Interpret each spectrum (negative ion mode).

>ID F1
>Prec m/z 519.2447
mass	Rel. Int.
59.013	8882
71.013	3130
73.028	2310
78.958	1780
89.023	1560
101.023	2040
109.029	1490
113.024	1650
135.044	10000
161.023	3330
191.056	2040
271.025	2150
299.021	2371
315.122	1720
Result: Tentative composition C24H39O12-. This spectrum alone may not be enough to confirm it. Collision energy 27.5.

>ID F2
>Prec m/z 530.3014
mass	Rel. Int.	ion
78.958	2010
152.995	250
168.042	230
224.069	680	C7H15NO5P-
255.233	10000	C16H31O2-
256.236	900
480.309	5161
481.312	760
Result: Likely the lipid LPC 16:0 (C24H50NO7P, [M+Cl]-). Collision energy 27.5.

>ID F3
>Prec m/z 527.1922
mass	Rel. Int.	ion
59.013	500
119.049	10000
120.052	410
157.065	270
159.081	670
203.071	1470	C12H11O3-
221.081	2581	C12H13O4-
323.129	8569	C20H19O4-
324.132	1050
Result: Ion formula C28H31O10-; adduct and structure open. Collision energy 27.5.

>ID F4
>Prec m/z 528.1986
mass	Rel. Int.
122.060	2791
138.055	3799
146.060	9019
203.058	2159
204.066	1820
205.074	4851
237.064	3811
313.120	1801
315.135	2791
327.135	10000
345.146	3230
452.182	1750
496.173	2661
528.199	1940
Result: Neutral losses: CH4O to 496.173. Collision energy 27.5.

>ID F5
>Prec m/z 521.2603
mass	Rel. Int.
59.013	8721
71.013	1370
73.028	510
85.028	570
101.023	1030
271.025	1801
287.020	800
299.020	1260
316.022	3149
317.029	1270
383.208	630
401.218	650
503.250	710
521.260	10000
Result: Tentative composition C24H41O12-. This spectrum alone may not be enough to confirm it. Collision energy 27.5.

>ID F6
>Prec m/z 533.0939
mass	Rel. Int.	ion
107.013	360
163.003	320
185.060	280
211.040	380
227.035	3110	C13H7O4-
229.050	1200	C13H9O4-
255.030	6870
256.034	790
257.045	660	C14H9O5-
284.033	7778	C15H8O6-•
285.040	10000	C15H9O6-
286.044	740
489.104	3540	C23H21O12- (CO2 lost)
490.109	630
Result: [M-H]- of C24H22O14; a weak lead is UNII-Y21Y84KXUM, O=C(O)CC(=O)OCC1OC(Oc2c(-c3ccc(O)cc3)oc3cc(O)cc(O)c3c2=O)C(O)C(O)C1O or something close to it. Class: Flavonoids. Collision energy 27.5.
Candidates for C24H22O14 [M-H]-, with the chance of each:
  UNII-Y21Y84KXUM, O=C(O)CC(=O)OCC1OC(Oc2c(-c3ccc(O)cc3)oc3cc(O)cc(O)c3c2=O)C(O)C(O)C1O 0.35
  O=C(O)CC(=O)OC1C(CO)OC(Oc2c(-c3ccc(O)cc3)oc3cc(O)cc(O)c3c2=O)C(O)C1O 0.08
  O=C(O)CC(=O)OC1C(O)C(CO)OC(Oc2c(-c3ccc(O)cc3)oc3cc(O)cc(O)c3c2=O)C1O 0.07
  something else 0.50

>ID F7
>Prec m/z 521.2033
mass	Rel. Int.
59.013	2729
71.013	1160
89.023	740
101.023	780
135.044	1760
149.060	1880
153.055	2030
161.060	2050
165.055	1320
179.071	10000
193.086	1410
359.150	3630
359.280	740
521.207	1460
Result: C26H33O11-; most likely C26H34O11 as [M-H]-. No structure assigned. Collision energy 27.5.

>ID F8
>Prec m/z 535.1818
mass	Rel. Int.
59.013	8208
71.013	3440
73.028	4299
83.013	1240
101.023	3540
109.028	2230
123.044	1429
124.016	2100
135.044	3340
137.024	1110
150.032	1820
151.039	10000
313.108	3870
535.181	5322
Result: By mass alone: 150.032 C6H4N3O2-. Collision energy 27.5.

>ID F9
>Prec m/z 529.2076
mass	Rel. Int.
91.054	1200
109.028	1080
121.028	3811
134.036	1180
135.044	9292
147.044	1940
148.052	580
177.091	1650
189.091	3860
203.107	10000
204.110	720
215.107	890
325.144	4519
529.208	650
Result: Tentative composition C28H33O10-. This spectrum alone may not be enough to confirm it. Collision energy 27.5.

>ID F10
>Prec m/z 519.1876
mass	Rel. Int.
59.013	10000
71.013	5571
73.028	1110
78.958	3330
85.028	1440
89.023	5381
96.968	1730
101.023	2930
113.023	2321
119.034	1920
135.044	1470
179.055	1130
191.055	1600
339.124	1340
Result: Neutral losses: C6H12O6 to 339.124. Collision energy 27.5.

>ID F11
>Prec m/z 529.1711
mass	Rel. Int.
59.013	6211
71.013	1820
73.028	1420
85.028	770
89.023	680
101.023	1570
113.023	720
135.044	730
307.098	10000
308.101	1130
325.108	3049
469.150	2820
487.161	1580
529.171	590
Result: Neutral losses: C2H2O to 487.161, C2H4O2 to 469.150. Collision energy 27.5.

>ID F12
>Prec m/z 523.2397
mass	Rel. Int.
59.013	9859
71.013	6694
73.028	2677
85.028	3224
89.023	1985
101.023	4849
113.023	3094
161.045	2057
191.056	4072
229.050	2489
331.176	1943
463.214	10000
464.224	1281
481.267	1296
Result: Tentative composition C23H39O13-. This spectrum alone may not be enough to confirm it. Collision energy 27.5.

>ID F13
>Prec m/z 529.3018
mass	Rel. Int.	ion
59.012	790
71.013	620
89.023	570
101.023	630
113.023	330
161.045	370
195.138	1000	C12H19O2-
223.134	550	C13H19O3-
253.093	2971	C9H17O8-
275.202	630	C18H27O2-
293.212	10000	C18H29O3-
294.216	840
Result: A weak lead: MGMG 18:3;O, C27H46O10, [M-H]-. Collision energy 27.5.

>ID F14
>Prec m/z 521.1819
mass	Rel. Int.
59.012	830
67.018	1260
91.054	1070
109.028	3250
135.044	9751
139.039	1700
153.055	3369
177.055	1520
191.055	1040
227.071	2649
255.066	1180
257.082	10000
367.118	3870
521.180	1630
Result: No confident match or formula. Collision energy 27.5.

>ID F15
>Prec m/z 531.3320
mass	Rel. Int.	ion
59.012	860
78.958	960
123.080	900
139.112	670	C9H15O-
171.102	670	C9H15O3-
199.134	1750	C11H19O3-
223.134	3560	C13H19O3-
245.191	1160	C17H25O-
255.233	3030	C16H31O2-
256.236	1220
289.181	7661	C18H25O3-
307.192	10000	C18H27O4-
480.313	920
481.311	910
Result: Tentative composition C31H47O7-. Collision energy 27.5.

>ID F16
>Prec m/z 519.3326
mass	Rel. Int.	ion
97.028	290
99.008	1100
125.096	410
163.112	440
181.123	1230
199.133	660
207.102	2759
225.113	4109	C12H17O4-
226.116	200
243.123	10000	C12H19O5-
244.127	660
291.196	760	C18H27O3-
309.207	1070	C18H29O4-
519.333	300	precursor
Result: C30H47O7-; most likely C30H48O7 as [M-H]-. No structure assigned. Collision energy 27.5.

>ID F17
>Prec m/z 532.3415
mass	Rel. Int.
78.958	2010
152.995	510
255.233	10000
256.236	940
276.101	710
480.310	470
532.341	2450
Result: Candidate ion formulas, none certain: C27H51NO7P- (58% of fragment height). The first would be C27H52NO7P as [M-H]-. Assuming C27H51NO7P-: fragments: 480.310 C23H47NO7P-, 276.101 C11H19NO5P-, 255.233 C16H31O2-, 152.995 C3H6O5P-. Collision energy 27.5.

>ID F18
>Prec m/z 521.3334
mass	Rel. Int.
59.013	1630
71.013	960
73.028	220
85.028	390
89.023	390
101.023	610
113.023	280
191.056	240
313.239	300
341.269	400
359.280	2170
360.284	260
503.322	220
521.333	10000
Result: Candidate ion formulas, none certain: C27H45N4O6- (83% of fragment height). Neutral losses: C6H10O5 to 359.280. Collision energy 27.5.

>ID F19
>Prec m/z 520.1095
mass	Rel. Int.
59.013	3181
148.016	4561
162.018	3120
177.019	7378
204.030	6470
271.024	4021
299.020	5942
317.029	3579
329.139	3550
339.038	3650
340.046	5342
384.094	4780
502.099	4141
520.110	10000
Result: C23H22NO13-; most likely C23H23NO13 as [M-H]-. No structure assigned. Collision energy 27.5.

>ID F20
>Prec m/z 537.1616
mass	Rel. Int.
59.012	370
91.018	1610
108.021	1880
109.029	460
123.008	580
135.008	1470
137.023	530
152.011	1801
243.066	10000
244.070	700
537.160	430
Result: Candidate ion formulas, none certain: C18H29N6O11S- (100% of fragment height). By mass alone: 108.021 C4H2N3O-. Collision energy 27.5.

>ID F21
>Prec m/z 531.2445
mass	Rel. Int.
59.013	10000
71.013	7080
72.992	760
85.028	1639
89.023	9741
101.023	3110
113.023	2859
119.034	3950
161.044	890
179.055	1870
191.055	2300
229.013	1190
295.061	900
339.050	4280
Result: Tentative composition C25H39O12-. This spectrum alone may not be enough to confirm it. Collision energy 27.5.

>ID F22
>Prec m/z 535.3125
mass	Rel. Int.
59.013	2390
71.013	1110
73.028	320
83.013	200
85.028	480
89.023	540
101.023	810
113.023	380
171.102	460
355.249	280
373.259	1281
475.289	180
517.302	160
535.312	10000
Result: Candidate ion formulas, none certain: C27H43N4O7- (93% of fragment height). Neutral losses: C6H12O6 to 355.249. Collision energy 27.5.

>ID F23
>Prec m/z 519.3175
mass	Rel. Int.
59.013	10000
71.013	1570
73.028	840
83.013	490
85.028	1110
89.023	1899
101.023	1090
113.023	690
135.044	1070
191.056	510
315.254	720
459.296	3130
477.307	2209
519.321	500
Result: Ion formula C26H47O10-; adduct and structure open. Collision energy 27.5.

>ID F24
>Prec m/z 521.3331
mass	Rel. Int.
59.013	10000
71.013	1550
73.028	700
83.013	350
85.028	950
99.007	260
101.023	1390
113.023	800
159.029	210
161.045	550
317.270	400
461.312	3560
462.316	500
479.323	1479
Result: Neutral losses: C2H2O to 479.323, C2H4O2 to 461.312. Collision energy 27.5.

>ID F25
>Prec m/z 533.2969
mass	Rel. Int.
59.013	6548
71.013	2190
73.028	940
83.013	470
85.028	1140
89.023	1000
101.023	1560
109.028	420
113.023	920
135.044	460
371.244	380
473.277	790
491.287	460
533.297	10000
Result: Candidate ion formulas, none certain: C27H41N4O7- (100% of fragment height). Neutral losses: C2H4O2 to 473.277. Collision energy 27.5.

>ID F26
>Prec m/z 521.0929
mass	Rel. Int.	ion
108.021	5078
109.028	4490
151.003	2991
152.011	6011
153.018	4629
178.998	2159
190.026	1949
271.025	7168
287.020	1890
299.020	10000
315.074	2020	C13H15O9-
316.022	7749	C15H8O8-•
317.029	4060
521.096	6128	precursor
Result: [M-H]- of C23H22O14; a weak lead is Myricetin 3-(6-acetylgalactoside), CC(=O)OCC1OC(Oc2c(-c3cc(O)c(O)c(O)c3)oc3cc(O)cc(O)c3c2=O)C(O)C(O)C1O or something close to it. Class: Flavonoids. Collision energy 27.5.

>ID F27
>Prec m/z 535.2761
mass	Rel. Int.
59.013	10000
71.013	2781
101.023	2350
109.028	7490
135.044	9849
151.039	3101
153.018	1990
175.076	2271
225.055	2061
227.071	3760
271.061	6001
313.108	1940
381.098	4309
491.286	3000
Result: Neutral losses: CO2 to 491.286. Collision energy 27.5.

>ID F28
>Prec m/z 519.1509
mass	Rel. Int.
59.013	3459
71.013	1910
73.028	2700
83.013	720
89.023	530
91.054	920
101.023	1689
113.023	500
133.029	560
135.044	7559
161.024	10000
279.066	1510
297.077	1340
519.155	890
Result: C25H27O12-; most likely C25H28O12 as [M-H]-. No structure assigned. Collision energy 27.5.

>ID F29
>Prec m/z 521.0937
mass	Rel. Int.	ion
110.000	1310
139.003	1550
151.003	720
165.990	1720
166.998	710
178.998	1190
243.030	700	C13H7O5-
270.017	820
271.025	3970
287.020	2419
299.020	2350
316.022	10000	C15H8O8-•
317.030	5449
521.094	8901	precursor
Result: [M-H]- of C23H22O14; a weak lead is Myricetin 3-(6-acetylgalactoside), CC(=O)OCC1OC(Oc2c(-c3cc(O)c(O)c(O)c3)oc3cc(O)cc(O)c3c2=O)C(O)C(O)C1O or something close to it. Class: Flavonoids. Collision energy 27.5.

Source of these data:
Study organism: Morus alba
MS platform: Q Exactive
Data set: Reference metabolome of Morus alba, several tissues, redundant spectra removed
